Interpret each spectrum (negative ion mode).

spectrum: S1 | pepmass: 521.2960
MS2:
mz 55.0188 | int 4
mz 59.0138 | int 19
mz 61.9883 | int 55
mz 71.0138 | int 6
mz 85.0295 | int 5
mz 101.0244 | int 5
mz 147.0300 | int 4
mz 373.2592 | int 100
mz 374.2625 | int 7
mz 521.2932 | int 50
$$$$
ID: Fragments with one fitting formula: 101.0244 C4H5O3-, 71.0138 C3H3O2-, 59.0138 C2H3O2-. No formula scored well. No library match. CE 27.5.

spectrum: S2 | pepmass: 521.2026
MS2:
mz 57.0345 | int 11 | assignment C3H5O-
mz 59.0138 | int 28 | assignment C2H3O2-
mz 71.0138 | int 35 | assignment C3H3O2-
mz 73.0294 | int 14 | assignment C3H5O2-
mz 83.0138 | int 8 | assignment C4H3O2-
mz 85.0295 | int 25 | assignment C4H5O2-
mz 89.0243 | int 7 | assignment C3H5O3-
mz 101.0244 | int 33 | assignment C4H5O3-
mz 113.0244 | int 16 | assignment C5H5O3-
mz 147.0451 | int 22 | assignment C9H7O2-
mz 159.0449 | int 10 | assignment C10H7O2-
mz 172.0527 | int 11 | assignment C11H8O2-•
mz 173.0602 | int 24 | assignment C11H9O2-
mz 174.0688 | int 7 | assignment C11H10O2-•
mz 187.0761 | int 8 | assignment C12H11O2-
mz 189.0558 | int 11 | assignment C11H9O3-
mz 197.0611 | int 8 | assignment C13H9O2-
mz 201.0554 | int 9 | assignment C12H9O3-
mz 215.0713 | int 9 | assignment C13H11O3-
mz 216.0789 | int 11 | assignment C13H12O3-•
mz 297.1495 | int 40 | assignment C19H21O3-
mz 311.1295 | int 7 | assignment C19H19O4-
mz 315.1597 | int 13 | assignment C19H23O4-
mz 323.1648 | int 38 | assignment C21H23O3-
mz 329.0303 | int 10
mz 341.1754 | int 51 | assignment C21H25O4-
mz 359.0771 | int 13 | assignment C18H15O8-
mz 359.1860 | int 20 | assignment C21H27O5-
mz 359.2797 | int 18
mz 373.2593 | int 55
mz 385.1657 | int 14 | assignment C22H25O6-
mz 389.2533 | int 11
mz 403.1755 | int 10 | assignment C22H27O7-
mz 433.2225 | int 10 | assignment C24H33O7-
mz 477.2128 | int 34 | assignment C25H33O9-
mz 521.2067 | int 100 | assignment C26H33O11- (precursor)
$$$$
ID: Likely formula C26H34O11 ([M-H]-, ion C26H33O11-). CE 27.5.

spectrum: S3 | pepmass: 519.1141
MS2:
mz 59.0138 | int 11 | assignment C2H3O2-
mz 243.0297 | int 7 | assignment C13H7O5-
mz 255.0298 | int 19
mz 271.0246 | int 41
mz 299.0195 | int 8
mz 300.0273 | int 100 | assignment C15H8O7-•
mz 301.0313 | int 6
mz 315.0509 | int 95 | assignment C16H11O7-
mz 316.0544 | int 5
mz 519.1141 | int 29 | assignment C24H23O13- (precursor)
$$$$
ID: Tentatively COc1cc(-c2oc3cc(O)cc(O)c3c(=O)c2OC2OC(CO)C(O)C(OC(C)=O)C2O)ccc1O or a related isomer (C24H24O13, [M-H]-). Likely class: Flavonoids. CE 27.5.

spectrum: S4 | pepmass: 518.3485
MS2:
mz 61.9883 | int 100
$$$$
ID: Ion formula probably C30H48NO6-. CE 27.5.

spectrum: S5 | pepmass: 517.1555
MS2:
mz 59.0138 | int 40 | assignment C2H3O2-
mz 71.0138 | int 18 | assignment C3H3O2-
mz 73.0293 | int 6 | assignment C3H5O2-
mz 83.0139 | int 4 | assignment C4H3O2-
mz 85.0295 | int 41 | assignment C4H5O2-
mz 87.0086 | int 5 | assignment C3H3O3-
mz 89.0244 | int 9 | assignment C3H5O3-
mz 95.0140 | int 6 | assignment C5H3O2-
mz 101.0245 | int 8 | assignment C4H5O3-
mz 108.0217 | int 41 | assignment C6H4O2-•
mz 109.0297 | int 9 | assignment C6H5O2-
mz 113.0244 | int 23 | assignment C5H5O3-
mz 117.0558 | int 12 | assignment C5H9O3-
mz 129.0193 | int 5 | assignment C5H5O4-
mz 134.0373 | int 8
mz 152.0114 | int 100 | assignment C7H4O4-•
mz 153.0194 | int 5 | assignment C7H5O4-
mz 160.0165 | int 9
mz 161.0454 | int 6 | assignment C6H9O5-
mz 175.0398 | int 11 | assignment C10H7O3-
mz 191.0195 | int 10 | assignment C6H7O7-
mz 191.0712 | int 4 | assignment C11H11O3-
mz 193.0502 | int 12 | assignment C10H9O4-
mz 209.0300 | int 45 | assignment C6H9O8-
mz 235.0610 | int 9 | assignment C12H11O5-
mz 265.0721 | int 7 | assignment C13H13O6-
mz 295.0825 | int 8 | assignment C14H15O7-
mz 355.1024 | int 4
mz 399.0932 | int 25 | assignment C17H19O11-
mz 417.1035 | int 9 | assignment C17H21O12-
mz 459.1135 | int 10 | assignment C19H23O13-
mz 499.1472 | int 7 | assignment C22H27O13-
mz 517.1552 | int 100 | assignment C22H29O14- (precursor)
$$$$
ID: Ion formula probably C22H29O14-. CE 27.5.

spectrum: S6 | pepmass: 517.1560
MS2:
mz 59.0137 | int 20 | assignment C2H3O2-
mz 71.0137 | int 18 | assignment C3H3O2-
mz 75.0087 | int 9 | assignment C2H3O3-
mz 85.0294 | int 21 | assignment C4H5O2-
mz 87.0088 | int 9 | assignment C3H3O3-
mz 89.0242 | int 8 | assignment C3H5O3-
mz 101.0243 | int 8 | assignment C4H5O3-
mz 108.0218 | int 5
mz 113.0243 | int 10 | assignment C5H5O3-
mz 129.0191 | int 4 | assignment C5H5O4-
mz 132.0217 | int 13
mz 134.0373 | int 59 | assignment C8H6O2-•
mz 149.0246 | int 4 | assignment C8H5O3-
mz 149.0605 | int 11 | assignment C9H9O2-
mz 152.0114 | int 11 | assignment C7H4O4-•
mz 160.0164 | int 73
mz 164.0476 | int 5
mz 175.0398 | int 100 | assignment C10H7O3-
mz 176.0469 | int 8
mz 178.0274 | int 5
mz 191.0203 | int 5 | assignment C6H7O7-
mz 191.0710 | int 9 | assignment C11H11O3-
mz 193.0503 | int 82 | assignment C10H9O4-
mz 209.0298 | int 18 | assignment C6H9O8-
mz 235.0608 | int 27 | assignment C12H11O5-
mz 265.0717 | int 8 | assignment C13H13O6-
mz 295.0822 | int 11 | assignment C14H15O7-
mz 337.0919 | int 5
mz 355.1032 | int 6 | assignment C16H19O9-
mz 517.1550 | int 95 | assignment C22H29O14- (precursor)
$$$$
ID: Tentatively COc1cc(C=CC(=O)OCC2OC(CO)(OC3OC(CO)C(O)C(O)C3O)C(O)C2O)ccc1O or a related isomer (C22H30O14, [M-H]-). Likely class: Cinnamic acids and derivatives. CE 27.5.
Chance of each structure for C22H30O14 [M-H]-: Arillatose B, COc1cc(C=CC(=O)OCC2OC(OC3(CO)OC(CO)C(O)C3O)C(O)C(O)C2O)ccc1O (16%); COc1cc(C=CC(=O)OCC2OC(CO)(OC3OC(CO)C(O)C(O)C3O)C(O)C2O)ccc1O (7%); none of these (77%)

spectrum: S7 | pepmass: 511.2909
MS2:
mz 165.1284 | int 24 | assignment C11H17O-
mz 183.1389 | int 100 | assignment C11H19O2-
mz 209.1185 | int 4 | assignment C12H17O3-
mz 227.1287 | int 15 | assignment C12H19O4-
mz 301.1655 | int 22 | assignment C15H25O6-
mz 511.2909 | int 43 | assignment C27H43O9- (precursor)
$$$$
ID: Ion formula probably C27H43O9-. CE 27.5.

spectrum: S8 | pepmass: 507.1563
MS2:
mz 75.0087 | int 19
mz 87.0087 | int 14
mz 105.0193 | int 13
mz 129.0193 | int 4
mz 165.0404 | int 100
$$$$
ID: Fragments with one fitting formula: 105.0193 C3H5O4-, 87.0087 C3H3O3-, 75.0087 C2H3O3-. No formula scored well. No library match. CE 27.5.

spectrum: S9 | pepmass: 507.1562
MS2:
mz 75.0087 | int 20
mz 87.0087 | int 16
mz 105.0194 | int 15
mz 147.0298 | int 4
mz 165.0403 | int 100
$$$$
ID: Fragments with one fitting formula: 105.0194 C3H5O4-, 87.0087 C3H3O3-, 75.0087 C2H3O3-. No formula scored well. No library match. CE 27.5.

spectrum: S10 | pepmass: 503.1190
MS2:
mz 57.0345 | int 5 | assignment C3H5O-
mz 59.0138 | int 17 | assignment C2H3O2-
mz 71.0138 | int 14 | assignment C3H3O2-
mz 73.0294 | int 4 | assignment C3H5O2-
mz 83.0138 | int 5 | assignment C4H3O2-
mz 85.0295 | int 10 | assignment C4H5O2-
mz 93.0346 | int 5 | assignment C6H5O-
mz 101.0244 | int 9 | assignment C4H5O3-
mz 113.0244 | int 9 | assignment C5H5O3-
mz 132.0217 | int 4
mz 143.0502 | int 6 | assignment C10H7O-
mz 155.0500 | int 5 | assignment C11H7O-
mz 161.0454 | int 5 | assignment C6H9O5-
mz 161.9959 | int 3
mz 171.0454 | int 4 | assignment C11H7O2-
mz 173.0453 | int 3 | assignment C7H9O5-
mz 183.0449 | int 7 | assignment C12H7O2-
mz 190.9987 | int 11
mz 199.0401 | int 10 | assignment C12H7O3-
mz 211.0400 | int 10 | assignment C13H7O3-
mz 227.0350 | int 29 | assignment C13H7O4-
mz 229.1807 | int 5
mz 239.0350 | int 14
mz 240.0426 | int 4
mz 255.0298 | int 25
mz 283.0247 | int 73
mz 284.0322 | int 44 | assignment C15H8O6-•
mz 285.0374 | int 4
mz 298.0484 | int 5
mz 299.0559 | int 71 | assignment C16H11O6-
mz 300.0589 | int 4
mz 373.2231 | int 7
mz 391.2338 | int 5
mz 488.0956 | int 71 | assignment C23H20O12-•
mz 489.0989 | int 7
mz 503.1194 | int 100 | assignment C24H23O12- (precursor)
$$$$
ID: Tentatively Rhamnocitrin 3-(6''-acetylglucoside), COc1cc(O)c2c(=O)c(OC3OC(COC(C)=O)C(O)C(O)C3O)c(-c3ccc(O)cc3)oc2c1 or a related isomer (C24H24O12, [M-H]-). CE 27.5.
Chance of each structure for C24H24O12 [M-H]-: Rhamnocitrin 3-(6''-acetylglucoside), COc1cc(O)c2c(=O)c(OC3OC(COC(C)=O)C(O)C(O)C3O)c(-c3ccc(O)cc3)oc2c1 (5%); COc1ccc(-c2oc3cc(O)cc(O)c3c(=O)c2OC2OC(COC(C)=O)C(O)C(O)C2O)cc1 (in silico) (5%); COc1ccc(-c2oc3cc(OC4OC(COC(C)=O)C(O)C(O)C4O)cc(O)c3c(=O)c2O)cc1 (4%); none of these (86%)

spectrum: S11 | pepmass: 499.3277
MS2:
mz 59.0138 | int 100 | assignment C2H3O2-
mz 365.2695 | int 11 | assignment C22H37O4-
$$$$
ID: Ion formula probably C27H47O8-. CE 27.5.

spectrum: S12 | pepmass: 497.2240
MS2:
mz 59.0138 | int 36 | assignment C2H3O2-
mz 61.9883 | int 6
mz 71.0138 | int 43 | assignment C3H3O2-
mz 73.0294 | int 10 | assignment C3H5O2-
mz 83.0140 | int 5 | assignment C4H3O2-
mz 85.0296 | int 19 | assignment C4H5O2-
mz 87.0087 | int 8 | assignment C3H3O3-
mz 89.0245 | int 21 | assignment C3H5O3-
mz 99.0088 | int 7 | assignment C4H3O3-
mz 101.0244 | int 27 | assignment C4H5O3-
mz 111.0088 | int 6 | assignment C5H3O3-
mz 113.0244 | int 16 | assignment C5H5O3-
mz 124.9881 | int 8
mz 125.0245 | int 5 | assignment C6H5O3-
mz 131.0351 | int 7 | assignment C5H7O4-
mz 149.0451 | int 7 | assignment C5H9O5-
mz 152.9829 | int 38
mz 154.9986 | int 28
mz 156.0065 | int 35 | assignment C6H4O5-•
mz 161.0457 | int 7 | assignment C6H9O5-
mz 171.0298 | int 8 | assignment C7H7O5-
mz 180.9777 | int 22
mz 191.0559 | int 4 | assignment C7H11O6-
mz 198.9883 | int 26
mz 300.9991 | int 5
mz 305.1607 | int 15 | assignment C14H25O7-
mz 318.0594 | int 7
mz 344.0387 | int 5
mz 362.0488 | int 26
mz 377.0723 | int 94
mz 378.0749 | int 7
mz 437.2025 | int 100 | assignment C19H33O11-
mz 438.2062 | int 6
mz 497.2251 | int 6 | assignment C21H37O13- (precursor)
$$$$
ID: Likely formula C19H34O11 ([M+CH3COO]-, ion C21H37O13-). CE 27.5.

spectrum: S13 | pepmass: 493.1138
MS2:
mz 59.0138 | int 12 | assignment C2H3O2-
mz 61.9883 | int 6
mz 71.0137 | int 5 | assignment C3H3O2-
mz 87.0087 | int 6 | assignment C3H3O3-
mz 101.0244 | int 4 | assignment C4H5O3-
mz 108.0216 | int 12 | assignment C6H4O2-•
mz 165.9904 | int 4
mz 166.9980 | int 8
mz 190.9985 | int 9
mz 253.0505 | int 7 | assignment C15H9O4-
mz 283.0247 | int 7
mz 297.0402 | int 72 | assignment C16H9O6-
mz 298.0469 | int 24
mz 309.0398 | int 17
mz 310.0477 | int 29 | assignment C17H10O6-•
mz 311.0554 | int 8
mz 325.0713 | int 42 | assignment C18H13O6-
mz 403.0449 | int 5
mz 404.0536 | int 4
mz 419.0767 | int 27 | assignment C23H15O8-
mz 433.0925 | int 9 | assignment C24H17O8-
mz 434.1000 | int 24 | assignment C24H18O8-•
mz 449.1237 | int 97 | assignment C25H21O8-
mz 450.1271 | int 8
mz 475.1028 | int 5 | assignment C26H19O9-
mz 493.1139 | int 100 | assignment C26H21O10- (precursor)
$$$$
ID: Ion formula probably C26H21O10-. CE 27.5.

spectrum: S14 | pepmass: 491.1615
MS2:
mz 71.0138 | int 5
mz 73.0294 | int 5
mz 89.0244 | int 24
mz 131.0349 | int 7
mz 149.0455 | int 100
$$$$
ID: Fragments with one fitting formula: 89.0244 C3H5O3-. Possible markers: 89.0244 (lactate). Ranked ion formulas (unconfirmed): C30H23N2O5- (95% of fragment height). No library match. CE 27.5.

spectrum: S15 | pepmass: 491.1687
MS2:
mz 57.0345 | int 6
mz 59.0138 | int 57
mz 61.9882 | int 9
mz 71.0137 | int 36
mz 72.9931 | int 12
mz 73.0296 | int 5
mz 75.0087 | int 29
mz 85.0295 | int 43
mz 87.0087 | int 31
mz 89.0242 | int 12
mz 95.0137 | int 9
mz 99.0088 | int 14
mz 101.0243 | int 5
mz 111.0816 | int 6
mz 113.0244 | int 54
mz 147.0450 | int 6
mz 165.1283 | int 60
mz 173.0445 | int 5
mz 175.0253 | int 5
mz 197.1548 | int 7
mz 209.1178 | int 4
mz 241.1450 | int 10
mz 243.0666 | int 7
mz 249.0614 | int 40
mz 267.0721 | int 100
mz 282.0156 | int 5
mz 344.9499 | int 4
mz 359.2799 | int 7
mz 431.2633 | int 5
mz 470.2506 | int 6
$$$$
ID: Ranked ion formulas (unconfirmed): C21H32O11P- (94% of fragment height); C24H31N2O5S2- (97% of fragment height). If right, neutral C21H33O11P, [M-H]-. Under C21H32O11P-: fragments: 249.0614 C9H13O8-, 243.0666 C14H11O4-, 241.1450 C13H21O4-, 209.1178 C12H17O3-, 197.1548 C12H21O2-, 175.0253 C6H7O6-, 165.1283 C11H17O-, 147.0450 C9H7O2-, 113.0244 C5H5O3-, 111.0816 C7H11O-, 101.0243 C4H5O3-, 99.0088 C4H3O3-, 95.0137 C5H3O2-, 89.0242 C3H5O3-, 87.0087 C3H3O3-, 85.0295 C4H5O2-, 75.0087 C2H3O3-, 73.0296 C3H5O2-, 72.9931 C2HO3-, 71.0137 C3H3O2-, 59.0138 C2H3O2-, 57.0345 C3H5O-. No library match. CE 27.5.

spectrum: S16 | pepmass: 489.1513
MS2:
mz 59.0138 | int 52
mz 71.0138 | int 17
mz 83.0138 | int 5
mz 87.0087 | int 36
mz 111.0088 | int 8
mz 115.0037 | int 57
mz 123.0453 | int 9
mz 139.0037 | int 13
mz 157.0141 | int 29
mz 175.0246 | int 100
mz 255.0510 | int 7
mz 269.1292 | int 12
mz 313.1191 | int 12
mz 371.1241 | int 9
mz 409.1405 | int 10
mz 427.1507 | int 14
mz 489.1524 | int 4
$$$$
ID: Losses from the precursor: C6H8O6 to 313.1191. Ranked ion formulas (unconfirmed): C23H25N2O10- (100% of fragment height). If right, neutral C23H26N2O10, [M-H]-. Under C23H25N2O10-: fragment formulas: 427.1507 C22H23N2O7-, 409.1405 C22H21N2O6-, 371.1241 C19H19N2O6-, 313.1191 C17H17N2O4-, 269.1292 C16H17N2O2-, 255.0510 C11H11O7-, 175.0246 C6H7O6-, 157.0141 C6H5O5-, 123.0453 C7H7O2-, 115.0037 C4H3O4-, 111.0088 C5H3O3-, 87.0087 C3H3O3-, 83.0138 C4H3O2-, 71.0138 C3H3O2-, 59.0138 C2H3O2-. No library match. CE 27.5.
